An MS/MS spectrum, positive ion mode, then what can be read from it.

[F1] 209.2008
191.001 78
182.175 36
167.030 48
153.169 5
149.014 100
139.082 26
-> Ion formula C13H25N2+; adduct and structure open. This scan alone may not settle the call. Much of the strong signal is not assigned to this ion. Observed at 23.0 min.

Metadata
Organism: Homo sapiens
Instrument: LTQ Velos ETD
Material: cerebrospinal fluid
Clinical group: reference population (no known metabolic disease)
Method: lipidomics LC-MS/MS positive mode
Title: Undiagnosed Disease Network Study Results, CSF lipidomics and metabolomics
